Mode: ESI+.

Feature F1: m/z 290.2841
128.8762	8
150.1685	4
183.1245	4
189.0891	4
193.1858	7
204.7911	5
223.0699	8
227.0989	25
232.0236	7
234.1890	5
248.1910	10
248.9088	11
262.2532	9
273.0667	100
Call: Ion formula probably C20H36N+. Much of the strong signal is not assigned to this ion. RT = 191 s

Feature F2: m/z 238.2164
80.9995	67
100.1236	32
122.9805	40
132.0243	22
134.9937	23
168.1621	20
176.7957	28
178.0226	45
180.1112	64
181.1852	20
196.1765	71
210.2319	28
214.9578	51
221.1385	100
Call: Ion formula C15H28NO+; adduct and structure open. This scan alone may not settle the call. Much of the strong signal is not assigned to this ion. RT = 495 s

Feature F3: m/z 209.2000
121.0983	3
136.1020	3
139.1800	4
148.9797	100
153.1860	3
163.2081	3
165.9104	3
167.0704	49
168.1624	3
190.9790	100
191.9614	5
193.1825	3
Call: Ion formula probably C13H25N2+. This scan alone may not settle the call. Much of the strong signal is not assigned to this ion. RT = 540 s

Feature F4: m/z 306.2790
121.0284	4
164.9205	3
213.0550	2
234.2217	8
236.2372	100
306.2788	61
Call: Ion formula probably C20H36NO+. Confidence 0.78. RT = 590 s.
Peaks: 234.2217 C16H28N+ (loss of C4H8O) | 236.2372 C16H30N+ (loss of C4H6O) | 306.2788 C20H36NO+ precursor

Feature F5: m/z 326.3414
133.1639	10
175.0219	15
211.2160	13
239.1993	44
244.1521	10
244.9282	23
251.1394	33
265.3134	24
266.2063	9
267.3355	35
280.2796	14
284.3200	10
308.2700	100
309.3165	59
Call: Ion formula probably C21H44NO+. Much of the strong signal is not assigned to this ion. RT = 772 s

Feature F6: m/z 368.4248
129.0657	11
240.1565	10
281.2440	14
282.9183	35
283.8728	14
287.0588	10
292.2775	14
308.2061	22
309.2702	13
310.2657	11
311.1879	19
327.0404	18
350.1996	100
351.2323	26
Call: Ion formula probably C25H54N+. RT = 961 s

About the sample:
Acquired on: LTQ Velos ETD
Sample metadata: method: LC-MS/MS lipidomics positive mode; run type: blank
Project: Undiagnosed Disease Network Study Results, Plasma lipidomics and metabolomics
